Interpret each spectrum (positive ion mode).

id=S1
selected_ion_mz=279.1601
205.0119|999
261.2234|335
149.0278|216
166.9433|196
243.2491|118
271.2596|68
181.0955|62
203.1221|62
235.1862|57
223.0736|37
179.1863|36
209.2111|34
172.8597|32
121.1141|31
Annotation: Tentative composition C16H23O4+. This scan alone may not settle the call. Some main peaks are unassigned, so the spectrum may be mixed. RT = 2.5 min

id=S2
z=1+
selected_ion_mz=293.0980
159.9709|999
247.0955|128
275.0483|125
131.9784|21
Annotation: The ion is C10H17N2O8+. This scan alone may not settle the call. Some main peaks are unassigned, so the spectrum may be mixed. RT = 2.6 min

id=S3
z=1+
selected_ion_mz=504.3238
375.1718|999 C21H28O4P+
431.2343|705 C25H36O4P+
487.2967|199 C29H44O4P+
319.1093|65 C17H20O4P+
Annotation: Tentative composition C29H47NO4P+. RT = 2.6 min.
Candidates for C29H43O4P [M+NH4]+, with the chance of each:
  29% CC(C)(C)c1cc2c(c(C(C)(C)C)c1)OP(=O)(O)Oc1c(cc(C(C)(C)C)cc1C(C)(C)C)C2
  71% other

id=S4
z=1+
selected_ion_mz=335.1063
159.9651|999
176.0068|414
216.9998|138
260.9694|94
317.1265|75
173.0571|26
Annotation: The ion is C16H19N2O4S+. This scan alone may not settle the call. Some main peaks are unassigned, so the spectrum may be mixed. RT = 2.7 min

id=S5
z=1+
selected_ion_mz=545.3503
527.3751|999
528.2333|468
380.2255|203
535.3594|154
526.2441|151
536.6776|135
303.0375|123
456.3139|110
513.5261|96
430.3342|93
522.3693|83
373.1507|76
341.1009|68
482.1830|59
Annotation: Tentative composition C31H50N2O4P+. This ion alone may not settle the call. Some main peaks are unassigned, so the spectrum may be mixed. RT = 2.7 min

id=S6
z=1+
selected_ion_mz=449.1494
393.0858|999 C15H23O8P2+
337.0233|579 C11H15O8P2+
449.1484|163 precursor
260.9921|93 C5H11O8P2+
Annotation: Tentative composition C19H31O8P2+. This scan alone may not settle the call. RT = 2.7 min.
Candidates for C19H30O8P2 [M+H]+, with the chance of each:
  32% CC(C)(C)c1ccc(OP2(=O)OCC3(COP(=O)(O)OC3)CO2)c(C(C)(C)C)c1
  68% other

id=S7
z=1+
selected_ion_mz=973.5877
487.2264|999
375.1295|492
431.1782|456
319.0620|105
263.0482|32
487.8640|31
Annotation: Tentative composition C58H87O8P2+. This scan alone may not settle the call. RT = 2.8 min.
Candidates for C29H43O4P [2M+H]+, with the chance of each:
  30% CC(C)(C)c1cc2c(c(C(C)(C)C)c1)OP(=O)(O)Oc1c(cc(C(C)(C)C)cc1C(C)(C)C)C2
  70% other

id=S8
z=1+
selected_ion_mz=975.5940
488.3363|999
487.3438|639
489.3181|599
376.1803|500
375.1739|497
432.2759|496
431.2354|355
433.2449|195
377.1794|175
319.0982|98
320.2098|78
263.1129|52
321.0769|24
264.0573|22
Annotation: Tentative composition C58H87O8P2+. The selected precursor is its M+2 isotope peak. RT = 2.8 min

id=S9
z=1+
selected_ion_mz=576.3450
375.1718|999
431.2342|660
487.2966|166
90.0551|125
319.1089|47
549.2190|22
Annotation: Tentative formulas, best first: C32H51NO6P+ (score 0.61, explains 91%). Under C32H51NO6P+: fragment formulas: 487.2966 C29H44O4P+, 431.2342 C25H36O4P+, 375.1718 C21H28O4P+, 319.1089 C17H20O4P+, 90.0551 C3H8NO2+. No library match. RT = 2.8 min

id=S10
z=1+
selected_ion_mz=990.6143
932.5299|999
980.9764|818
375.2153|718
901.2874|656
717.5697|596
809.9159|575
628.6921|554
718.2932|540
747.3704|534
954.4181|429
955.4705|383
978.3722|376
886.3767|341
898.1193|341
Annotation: Tentative composition C58H90NO8P2+. This ion alone may not settle the call. RT = 2.8 min

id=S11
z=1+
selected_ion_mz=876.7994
577.5452|999
603.5952|466
859.8192|221
575.6509|95 C41H83+
605.5017|62
549.5989|43 C38H77O+
579.7543|34
858.5637|24
578.2533|24
Annotation: Tentative composition C55H106NO6+. This scan alone may not settle the call. RT = 3.0 min

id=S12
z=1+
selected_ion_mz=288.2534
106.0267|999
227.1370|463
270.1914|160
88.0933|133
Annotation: The ion is C16H34NO3+. This scan alone may not settle the call. Some main peaks are unassigned, so the spectrum may be mixed. RT = 3.0 min

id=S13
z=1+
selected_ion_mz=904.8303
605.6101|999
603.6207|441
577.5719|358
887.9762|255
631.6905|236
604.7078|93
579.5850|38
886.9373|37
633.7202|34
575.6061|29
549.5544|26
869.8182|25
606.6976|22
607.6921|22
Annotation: Tentative composition C57H110NO6+. This scan alone may not settle the call. RT = 3.1 min

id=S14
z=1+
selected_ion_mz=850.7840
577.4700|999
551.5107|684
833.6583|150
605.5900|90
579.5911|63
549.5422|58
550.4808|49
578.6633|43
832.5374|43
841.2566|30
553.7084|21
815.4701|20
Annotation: Tentative composition C53H104NO6+. Some main peaks are unassigned, so the spectrum may be mixed. RT = 3.1 min

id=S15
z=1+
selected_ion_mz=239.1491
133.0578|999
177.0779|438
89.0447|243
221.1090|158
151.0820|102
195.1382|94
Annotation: The ion is C10H23O6+. This scan alone may not settle the call. Some main peaks are unassigned, so the spectrum may be mixed. RT = 3.2 min

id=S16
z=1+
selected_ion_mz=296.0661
104.1071|999 C5H14NO+
236.9922|706 C9H7ClNaO4+
296.0658|661 precursor
160.0343|31
Annotation: Tentative composition C12H16ClNNaO4+. RT = 3.3 min

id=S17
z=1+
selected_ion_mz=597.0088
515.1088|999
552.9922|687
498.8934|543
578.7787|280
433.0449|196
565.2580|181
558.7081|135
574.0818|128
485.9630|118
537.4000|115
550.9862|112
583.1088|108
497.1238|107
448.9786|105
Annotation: Probably not a sample metabolite as such: salt cluster ion, C14H21O14Na8+. This scan alone may not settle the call. RT = 3.3 min

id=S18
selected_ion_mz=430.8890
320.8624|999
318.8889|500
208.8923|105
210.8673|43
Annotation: Likely inorganic or metal-containing ion. This scan alone may not settle the call. RT = 3.4 min

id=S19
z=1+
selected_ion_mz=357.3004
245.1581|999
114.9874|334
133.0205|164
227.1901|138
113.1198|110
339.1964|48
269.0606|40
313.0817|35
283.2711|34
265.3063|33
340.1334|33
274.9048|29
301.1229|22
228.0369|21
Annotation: The ion is C21H41O4+. This scan alone may not settle the call. Some main peaks are unassigned, so the spectrum may be mixed. RT = 3.4 min

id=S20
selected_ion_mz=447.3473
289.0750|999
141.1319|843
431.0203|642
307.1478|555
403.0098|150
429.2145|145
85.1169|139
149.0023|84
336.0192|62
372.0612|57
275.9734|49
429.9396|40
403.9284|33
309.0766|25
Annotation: Tentative composition C28H47O4+. This scan alone may not settle the call. Some main peaks are unassigned, so the spectrum may be mixed. RT = 3.4 min

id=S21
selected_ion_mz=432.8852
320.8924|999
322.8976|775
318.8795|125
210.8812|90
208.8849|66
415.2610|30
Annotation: Likely inorganic or metal-containing ion. This scan alone may not settle the call. RT = 3.5 min

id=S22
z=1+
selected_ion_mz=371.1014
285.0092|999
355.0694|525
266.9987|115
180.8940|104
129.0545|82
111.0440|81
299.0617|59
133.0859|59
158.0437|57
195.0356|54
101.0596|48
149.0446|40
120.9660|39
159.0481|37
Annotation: Likely siloxane background ion. This scan alone may not settle the call. RT = 3.5 min

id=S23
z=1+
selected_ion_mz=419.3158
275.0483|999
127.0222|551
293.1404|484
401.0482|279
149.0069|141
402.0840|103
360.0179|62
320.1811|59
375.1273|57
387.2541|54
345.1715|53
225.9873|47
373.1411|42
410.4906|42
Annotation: Tentative composition C26H43O4+. This scan alone may not settle the call. Some main peaks are unassigned, so the spectrum may be mixed. RT = 3.6 min

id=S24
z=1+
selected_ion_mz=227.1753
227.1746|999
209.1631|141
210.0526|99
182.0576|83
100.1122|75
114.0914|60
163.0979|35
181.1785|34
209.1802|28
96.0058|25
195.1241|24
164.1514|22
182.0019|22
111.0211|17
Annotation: Tentative composition C12H23N2O2+. RT = 3.7 min

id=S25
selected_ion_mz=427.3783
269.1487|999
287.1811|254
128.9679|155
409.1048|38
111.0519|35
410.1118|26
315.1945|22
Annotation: The ion is C26H51O4+. This scan alone may not settle the call. Some main peaks are unassigned, so the spectrum may be mixed. RT = 3.9 min

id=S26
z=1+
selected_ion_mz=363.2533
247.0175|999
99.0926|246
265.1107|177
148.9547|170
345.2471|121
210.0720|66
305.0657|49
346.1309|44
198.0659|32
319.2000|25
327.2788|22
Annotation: Tentative composition C22H35O4+. This scan alone may not settle the call. Some main peaks are unassigned, so the spectrum may be mixed. RT = 4.0 min

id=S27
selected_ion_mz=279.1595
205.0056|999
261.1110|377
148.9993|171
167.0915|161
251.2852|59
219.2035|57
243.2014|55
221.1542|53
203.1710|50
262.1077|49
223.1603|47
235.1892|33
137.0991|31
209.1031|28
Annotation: Tentative composition C16H23O4+. This scan alone may not settle the call. Some main peaks are unassigned, so the spectrum may be mixed. RT = 4.0 min

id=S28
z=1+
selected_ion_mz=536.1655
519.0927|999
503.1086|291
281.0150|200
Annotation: Likely siloxane background ion. This scan alone may not settle the call. RT = 4.1 min

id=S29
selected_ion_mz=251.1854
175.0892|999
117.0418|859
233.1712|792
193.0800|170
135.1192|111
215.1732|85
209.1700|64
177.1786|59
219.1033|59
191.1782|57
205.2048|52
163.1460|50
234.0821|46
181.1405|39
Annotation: The ion is C12H27O5+. This scan alone may not settle the call. Some main peaks are unassigned, so the spectrum may be mixed. RT = 4.2 min

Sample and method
Organism or sample type: Homo sapiens
Mass spectrometer: LTQ Orbitrap Velos
Sample metadata: strain: Calu-3; time: 48 h; material: cultured lung cells, lipid extract; extract: MPLEx chloroform/methanol, organic phase (lipids); treatment: mock infection; method: lipidomics LC-MS/MS, positive mode, C18 column, LTQ Orbitrap Velos
Title: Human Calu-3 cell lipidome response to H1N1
